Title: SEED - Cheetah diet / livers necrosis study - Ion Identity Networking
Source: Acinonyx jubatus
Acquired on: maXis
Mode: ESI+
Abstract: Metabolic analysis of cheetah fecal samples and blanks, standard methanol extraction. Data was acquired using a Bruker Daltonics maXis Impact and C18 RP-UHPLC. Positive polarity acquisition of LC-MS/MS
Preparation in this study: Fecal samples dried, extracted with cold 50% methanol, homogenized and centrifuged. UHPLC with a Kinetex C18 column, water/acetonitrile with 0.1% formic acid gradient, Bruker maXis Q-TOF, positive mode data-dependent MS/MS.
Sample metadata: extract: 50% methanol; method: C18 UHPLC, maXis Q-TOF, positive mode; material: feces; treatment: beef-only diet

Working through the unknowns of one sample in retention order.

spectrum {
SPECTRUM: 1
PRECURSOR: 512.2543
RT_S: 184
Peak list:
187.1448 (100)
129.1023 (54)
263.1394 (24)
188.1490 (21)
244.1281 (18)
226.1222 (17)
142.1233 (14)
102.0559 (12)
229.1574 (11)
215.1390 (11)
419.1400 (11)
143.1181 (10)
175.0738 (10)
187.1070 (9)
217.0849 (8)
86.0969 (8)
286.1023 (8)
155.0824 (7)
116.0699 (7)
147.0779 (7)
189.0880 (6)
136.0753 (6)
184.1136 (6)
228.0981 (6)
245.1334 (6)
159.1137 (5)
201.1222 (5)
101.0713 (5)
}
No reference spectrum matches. No formula scored well. Fragments with one fitting formula: 159.1137 C7H15N2O2+, 155.0824 C7H11N2O2+, 142.1233 C8H16NO+, 102.0559 C4H8NO2+, 101.0713 C4H9N2O+, 86.0969 C5H12N+.

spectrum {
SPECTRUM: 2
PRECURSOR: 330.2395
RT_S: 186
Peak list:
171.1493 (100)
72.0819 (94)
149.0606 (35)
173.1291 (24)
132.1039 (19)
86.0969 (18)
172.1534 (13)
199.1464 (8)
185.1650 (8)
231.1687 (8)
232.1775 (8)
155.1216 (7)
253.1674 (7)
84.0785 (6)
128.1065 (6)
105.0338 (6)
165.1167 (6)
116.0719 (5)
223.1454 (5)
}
Ion C16H32N3O4+, likely [M+H]+ of C16H31N3O4; structure open. A better scan would help confirm this. Confidence 0.90.
Fragment ions: 72.0819 = C4H10N+ | 86.0969 = C5H12N+ | 105.0338 = C7H5O+ | 116.0719 = C5H10NO2+ | 128.1065 = C7H14NO+ | 149.0606 = C9H9O2+ | 171.1493 = C9H19N2O+ | 173.1291 = C8H17N2O2+ | 185.1650 = C10H21N2O+
Possible structures for C16H31N3O4 [M+H]+ (probability): 6% Val-Val-Ile, CCC(C)C(NC(=O)C(NC(=O)C(N)C(C)C)C(C)C)C(=O)O | 4% Val-Val-Leu, CC(C)CC(NC(=O)C(NC(=O)C(N)C(C)C)C(C)C)C(=O)O | 90% other

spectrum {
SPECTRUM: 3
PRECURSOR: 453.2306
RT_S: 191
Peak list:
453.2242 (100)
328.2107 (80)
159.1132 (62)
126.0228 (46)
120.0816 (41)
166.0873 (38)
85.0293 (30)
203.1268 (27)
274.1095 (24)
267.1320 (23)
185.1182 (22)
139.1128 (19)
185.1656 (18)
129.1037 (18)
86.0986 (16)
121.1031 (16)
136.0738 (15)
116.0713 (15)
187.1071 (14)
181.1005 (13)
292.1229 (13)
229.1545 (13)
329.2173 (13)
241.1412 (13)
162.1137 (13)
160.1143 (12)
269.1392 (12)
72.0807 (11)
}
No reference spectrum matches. No formula scored well. Fragments with one fitting formula: 166.0873 C9H12NO2+, 162.1137 C7H16NO3+, 139.1128 C9H15O+, 120.0816 C8H10N+, 116.0713 C5H10NO2+, 85.0293 C4H5O2+, 72.0807 C4H10N+. Often a marker: 120.0816 (phenylalanine immonium); isomers are possible.

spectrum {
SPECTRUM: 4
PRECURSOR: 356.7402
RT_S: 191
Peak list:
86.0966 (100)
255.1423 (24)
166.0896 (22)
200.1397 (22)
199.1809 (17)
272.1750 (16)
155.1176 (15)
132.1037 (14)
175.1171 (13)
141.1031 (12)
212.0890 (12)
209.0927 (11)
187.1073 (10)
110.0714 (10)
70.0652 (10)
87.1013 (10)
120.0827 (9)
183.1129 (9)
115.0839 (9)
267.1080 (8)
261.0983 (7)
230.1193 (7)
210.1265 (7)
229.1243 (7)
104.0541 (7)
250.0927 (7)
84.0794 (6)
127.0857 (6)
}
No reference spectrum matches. No formula scored well. Fragments with one fitting formula: 141.1031 C7H13N2O+, 110.0714 C5H8N3+, 86.0966 C5H12N+, 70.0652 C4H8N+. Often a marker: 86.0966 (leucine or isoleucine immonium); isomers are possible.

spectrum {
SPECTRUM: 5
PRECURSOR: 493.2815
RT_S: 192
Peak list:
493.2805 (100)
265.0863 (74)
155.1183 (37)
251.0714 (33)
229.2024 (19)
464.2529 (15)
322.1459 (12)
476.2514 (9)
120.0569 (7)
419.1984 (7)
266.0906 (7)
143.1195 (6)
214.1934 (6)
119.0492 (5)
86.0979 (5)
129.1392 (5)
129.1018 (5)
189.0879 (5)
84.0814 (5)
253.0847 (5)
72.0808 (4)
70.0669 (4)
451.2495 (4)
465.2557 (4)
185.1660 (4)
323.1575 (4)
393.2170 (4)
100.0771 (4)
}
[M+H]+ of C28H36N4O4; a weak lead is O=C1CC2NCCCNCCCCN(CCCN1)C(=O)C1c3c(cccc32)OC1c1ccc(O)cc1 or something close to it. Confidence 0.51.
Fragment ions: 72.0808 = C4H10N+ | 84.0814 = C5H10N+ | 119.0492 = C8H7O+ | 120.0569 = C6H6N3+ | 129.1018 = C6H13N2O+ | 129.1392 = C7H17N2+ | 155.1183 = C8H15N2O+ | 185.1660 = C10H21N2O+ | 189.0879 = C7H13N2O4+ | 229.2024 = C11H25N4O+ | 251.0714 = C16H11O3+ | 265.0863 = C17H13O3+ | 322.1459 = C20H20NO3+ | 393.2170 = C24H29N2O3+ | 419.1984 = C25H27N2O4+ (C3H10N2 lost) | 493.2805 = C28H37N4O4+ precursor
Possible structures for C28H36N4O4 [M+H]+ (probability): 27% O=C1C2c3cc(ccc3OC2c2ccc(O)cc2)C2CC(O)=NCCCN1CCCCNCCCN2 | 15% O=C1CC2NCCCNCCCCN(CCCN1)C(=O)C=Cc1ccc(O)c(c1)Oc1ccc2cc1 | 14% O=C1CC2NCCCNCCCCN(CCCN1)C(=O)C1c3c(cccc32)OC1c1ccc(O)cc1 | 44% other

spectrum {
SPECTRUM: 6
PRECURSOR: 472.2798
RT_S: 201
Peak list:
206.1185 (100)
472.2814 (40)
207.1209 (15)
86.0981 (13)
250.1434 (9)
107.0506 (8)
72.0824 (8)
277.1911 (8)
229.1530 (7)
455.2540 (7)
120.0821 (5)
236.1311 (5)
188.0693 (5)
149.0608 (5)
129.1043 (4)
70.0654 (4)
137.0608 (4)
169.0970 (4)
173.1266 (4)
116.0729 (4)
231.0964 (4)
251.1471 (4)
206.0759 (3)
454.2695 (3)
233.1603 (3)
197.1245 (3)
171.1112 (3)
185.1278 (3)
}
Ion C26H38N3O5+, likely [M+H]+ of C26H37N3O5; structure open. Likely class: Phenols. A better scan would help confirm this. Confidence 0.76.
Fragment ions: 70.0654 = C4H8N+ | 120.0821 = C8H10N+ | 137.0608 = C8H9O2+ | 149.0608 = C9H9O2+ | 206.1185 = C12H16NO2+ | 277.1911 = C16H25N2O2+ | 455.2540 = C26H35N2O5+ (NH3 lost) | 472.2814 = C26H38N3O5+ precursor
Possible structures for C26H37N3O5 [M+H]+ (probability): 14% COc1cc(CCC(=O)NCCCCNCCCNC(=O)CCc2ccc(O)cc2)ccc1O (in silico) | 86% other

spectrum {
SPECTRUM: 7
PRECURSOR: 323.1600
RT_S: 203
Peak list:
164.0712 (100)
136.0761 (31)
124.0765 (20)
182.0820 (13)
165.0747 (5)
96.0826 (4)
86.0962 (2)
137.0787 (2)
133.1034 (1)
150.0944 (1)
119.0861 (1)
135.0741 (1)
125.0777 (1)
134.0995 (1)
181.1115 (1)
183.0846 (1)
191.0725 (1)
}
Ion formula probably C16H23N2O5+. Confidence 0.51.
Fragment ions: 124.0765 = C7H10NO+ | 136.0761 = C8H10NO+ | 164.0712 = C9H10NO2+ | 182.0820 = C9H12NO3+

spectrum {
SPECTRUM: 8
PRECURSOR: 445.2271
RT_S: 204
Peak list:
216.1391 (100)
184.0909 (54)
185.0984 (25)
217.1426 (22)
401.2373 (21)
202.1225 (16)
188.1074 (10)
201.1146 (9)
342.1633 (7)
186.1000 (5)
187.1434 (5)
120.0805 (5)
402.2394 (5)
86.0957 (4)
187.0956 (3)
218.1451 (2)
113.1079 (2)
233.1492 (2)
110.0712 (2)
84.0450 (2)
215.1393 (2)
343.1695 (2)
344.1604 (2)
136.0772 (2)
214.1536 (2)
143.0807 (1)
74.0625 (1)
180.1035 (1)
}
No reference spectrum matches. Ranked ion formulas (unconfirmed): C23H33N4O3S+ (88% of fragment height). Neutral losses: CO2 to 401.2373.

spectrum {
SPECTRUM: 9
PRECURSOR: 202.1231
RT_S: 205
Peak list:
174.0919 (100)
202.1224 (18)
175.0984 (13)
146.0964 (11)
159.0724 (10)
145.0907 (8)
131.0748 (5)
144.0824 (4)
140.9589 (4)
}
Ion formula probably C13H16NO+. The call may need more than this one scan. Confidence 0.84.
Fragment ions: 146.0964 = C10H12N+ (C3H4O lost) | 174.0919 = C11H12NO+ (C2H4 lost) | 202.1224 = C13H16NO+ precursor
Possible structures for C13H15NO [M+H]+ (probability): 47% 6-ethoxy-2,4-dimethylquinoline, CCOc1ccc2nc(C)cc(C)c2c1 | 53% other

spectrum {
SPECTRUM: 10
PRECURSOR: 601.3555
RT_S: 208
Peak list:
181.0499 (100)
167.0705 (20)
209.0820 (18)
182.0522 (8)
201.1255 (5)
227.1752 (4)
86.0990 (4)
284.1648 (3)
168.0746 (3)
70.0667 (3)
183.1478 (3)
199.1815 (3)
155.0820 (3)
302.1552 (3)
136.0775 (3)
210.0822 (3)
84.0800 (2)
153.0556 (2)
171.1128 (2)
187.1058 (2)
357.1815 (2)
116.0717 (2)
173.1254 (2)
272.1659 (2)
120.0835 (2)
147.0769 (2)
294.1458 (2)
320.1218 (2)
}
Ion formula probably C27H49N6O9+. A better scan would help confirm this. Confidence 0.77.
Fragment ions: 167.0705 = C9H11O3+ | 181.0499 = C9H9O4+

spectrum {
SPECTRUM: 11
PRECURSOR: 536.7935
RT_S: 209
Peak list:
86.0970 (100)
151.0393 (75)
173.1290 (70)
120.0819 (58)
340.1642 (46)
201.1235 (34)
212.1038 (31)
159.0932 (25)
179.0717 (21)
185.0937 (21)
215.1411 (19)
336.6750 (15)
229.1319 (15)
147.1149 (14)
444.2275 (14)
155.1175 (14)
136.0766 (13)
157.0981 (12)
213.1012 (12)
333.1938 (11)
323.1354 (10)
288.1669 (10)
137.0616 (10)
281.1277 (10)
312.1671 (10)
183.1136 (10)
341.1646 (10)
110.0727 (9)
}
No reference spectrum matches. No formula scored well. Fragments with one fitting formula: 157.0981 C7H13N2O2+, 136.0766 C8H10NO+, 120.0819 C8H10N+, 86.0970 C5H12N+. Often a marker: 120.0819 (phenylalanine immonium), 86.0970 (leucine or isoleucine immonium); isomers are possible.

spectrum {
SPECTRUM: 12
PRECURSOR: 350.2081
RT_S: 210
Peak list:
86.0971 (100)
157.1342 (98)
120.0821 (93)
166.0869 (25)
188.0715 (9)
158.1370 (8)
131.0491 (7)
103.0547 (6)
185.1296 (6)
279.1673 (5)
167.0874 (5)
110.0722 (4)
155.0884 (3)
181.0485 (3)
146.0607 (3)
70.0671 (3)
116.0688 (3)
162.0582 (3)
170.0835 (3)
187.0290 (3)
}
[M+H]+ of C18H27N3O4; probably Ile-Ala-Phe, CCC(C)C(N)C(=O)NC(C)C(=O)NC(Cc1ccccc1)C(=O)O or a near isomer. Likely class: Polypeptides. Confidence 0.70.
Fragment ions: 86.0971 = C5H12N+ | 103.0547 = C8H7+ | 110.0722 = C5H8N3+ | 120.0821 = C8H10N+ | 131.0491 = C9H7O+ | 157.1342 = C8H17N2O+ | 166.0869 = C9H12NO2+ | 185.1296 = C9H17N2O2+ | 188.0715 = C11H10NO2+
Possible structures for C18H27N3O4 [M+H]+ (probability): 70% Ile-Ala-Phe, CCC(C)C(N)C(=O)NC(C)C(=O)NC(Cc1ccccc1)C(=O)O | 6% Leu-Ala-Phe, CC(C)CC(N)C(=O)NC(C)C(=O)NC(Cc1ccccc1)C(=O)O | 24% other

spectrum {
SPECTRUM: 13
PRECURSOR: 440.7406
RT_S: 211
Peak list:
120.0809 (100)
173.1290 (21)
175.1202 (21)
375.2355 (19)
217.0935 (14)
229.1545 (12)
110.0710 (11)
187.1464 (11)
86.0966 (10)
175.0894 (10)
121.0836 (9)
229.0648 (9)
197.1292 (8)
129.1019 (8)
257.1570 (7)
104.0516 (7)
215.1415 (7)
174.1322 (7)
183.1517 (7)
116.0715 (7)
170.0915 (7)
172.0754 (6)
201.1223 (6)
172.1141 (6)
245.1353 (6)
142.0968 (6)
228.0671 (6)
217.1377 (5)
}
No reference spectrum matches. No formula scored well. Fragments with one fitting formula: 120.0809 C8H10N+, 116.0715 C5H10NO2+, 110.0710 C5H8N3+, 86.0966 C5H12N+. Often a marker: 120.0809 (phenylalanine immonium); isomers are possible.

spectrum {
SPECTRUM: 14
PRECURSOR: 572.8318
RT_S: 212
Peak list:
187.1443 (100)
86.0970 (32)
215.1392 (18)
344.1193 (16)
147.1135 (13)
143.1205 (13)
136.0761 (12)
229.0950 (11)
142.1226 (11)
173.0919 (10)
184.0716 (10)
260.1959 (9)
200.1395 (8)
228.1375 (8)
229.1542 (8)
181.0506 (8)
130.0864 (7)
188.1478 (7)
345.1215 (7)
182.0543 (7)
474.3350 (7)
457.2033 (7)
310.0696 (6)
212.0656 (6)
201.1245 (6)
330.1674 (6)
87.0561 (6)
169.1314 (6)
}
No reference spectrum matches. No formula scored well. Fragments with one fitting formula: 147.1135 C6H15N2O2+, 136.0761 C8H10NO+, 87.0561 C3H7N2O+, 86.0970 C5H12N+.

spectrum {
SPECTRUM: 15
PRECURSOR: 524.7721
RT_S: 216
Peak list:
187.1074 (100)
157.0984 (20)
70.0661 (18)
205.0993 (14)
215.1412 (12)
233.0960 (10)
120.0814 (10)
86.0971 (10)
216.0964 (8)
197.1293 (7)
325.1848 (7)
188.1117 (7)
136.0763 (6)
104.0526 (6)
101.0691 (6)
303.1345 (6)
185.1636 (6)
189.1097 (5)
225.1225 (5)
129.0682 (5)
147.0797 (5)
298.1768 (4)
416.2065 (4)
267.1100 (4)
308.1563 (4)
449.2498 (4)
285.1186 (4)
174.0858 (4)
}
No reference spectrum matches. No formula scored well. Fragments with one fitting formula: 136.0763 C8H10NO+, 120.0814 C8H10N+, 86.0971 C5H12N+, 70.0661 C4H8N+. Often a marker: 70.0661 (proline immonium); isomers are possible.

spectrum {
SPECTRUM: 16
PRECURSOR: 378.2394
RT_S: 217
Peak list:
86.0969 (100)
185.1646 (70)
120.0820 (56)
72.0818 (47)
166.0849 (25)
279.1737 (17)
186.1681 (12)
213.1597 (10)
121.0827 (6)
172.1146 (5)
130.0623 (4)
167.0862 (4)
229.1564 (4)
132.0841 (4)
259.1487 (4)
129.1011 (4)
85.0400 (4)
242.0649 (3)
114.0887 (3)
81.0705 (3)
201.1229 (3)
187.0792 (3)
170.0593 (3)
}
[M+H]+ of C20H31N3O4; a weak lead is Val-Ile-Phe, CCC(C)C(NC(=O)C(N)C(C)C)C(=O)NC(Cc1ccccc1)C(=O)O or something close to it. Likely class: Polypeptides. Confidence 0.52.
Fragment ions: 72.0818 = C4H10N+ | 86.0969 = C5H12N+ | 120.0820 = C8H10N+ | 130.0623 = C4H8N3O2+ | 185.1646 = C10H21N2O+ | 213.1597 = C11H21N2O2+ | 229.1564 = C11H21N2O3+ | 279.1737 = C18H21N3+•
Possible structures for C20H31N3O4 [M+H]+ (probability): 19% Val-Leu-Phe, CC(C)CC(NC(=O)C(N)C(C)C)C(=O)NC(Cc1ccccc1)C(=O)O | 8% Val-Ile-Phe, CCC(C)C(NC(=O)C(N)C(C)C)C(=O)NC(Cc1ccccc1)C(=O)O | 73% other

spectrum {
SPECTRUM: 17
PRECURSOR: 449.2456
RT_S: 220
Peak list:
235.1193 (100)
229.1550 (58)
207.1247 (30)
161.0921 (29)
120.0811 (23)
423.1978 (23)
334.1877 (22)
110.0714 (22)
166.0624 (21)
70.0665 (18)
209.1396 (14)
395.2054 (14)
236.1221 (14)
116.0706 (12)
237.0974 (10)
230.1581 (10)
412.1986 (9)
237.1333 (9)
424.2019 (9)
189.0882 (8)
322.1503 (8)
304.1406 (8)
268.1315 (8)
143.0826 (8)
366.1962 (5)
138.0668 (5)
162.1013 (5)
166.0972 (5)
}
Reads as magnesium adduct ion (MgC17H37N4O8+). Confidence 0.81.

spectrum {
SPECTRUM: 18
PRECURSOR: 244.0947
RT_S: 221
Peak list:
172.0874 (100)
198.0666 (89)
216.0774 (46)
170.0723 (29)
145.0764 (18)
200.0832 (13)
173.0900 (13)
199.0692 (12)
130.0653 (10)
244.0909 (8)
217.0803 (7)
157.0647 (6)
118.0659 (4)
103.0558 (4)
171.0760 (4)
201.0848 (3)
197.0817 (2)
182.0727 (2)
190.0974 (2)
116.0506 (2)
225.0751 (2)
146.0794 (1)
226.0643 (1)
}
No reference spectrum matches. No formula scored well. Fragments with one fitting formula: 172.0874 C10H10N3+, 130.0653 C9H8N+.

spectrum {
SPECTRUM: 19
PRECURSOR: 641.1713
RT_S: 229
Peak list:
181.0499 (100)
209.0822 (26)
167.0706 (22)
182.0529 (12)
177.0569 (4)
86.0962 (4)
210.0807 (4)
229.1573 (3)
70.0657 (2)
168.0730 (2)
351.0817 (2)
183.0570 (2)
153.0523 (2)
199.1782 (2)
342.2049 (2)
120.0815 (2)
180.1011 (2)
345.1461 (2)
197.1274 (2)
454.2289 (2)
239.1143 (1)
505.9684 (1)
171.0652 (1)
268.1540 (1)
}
Ion formula probably C28H33O17+. This ion alone may not settle the call. Confidence 0.90.
Fragment ions: 167.0706 = C9H11O3+ | 181.0499 = C9H9O4+ | 209.0822 = C11H13O4+
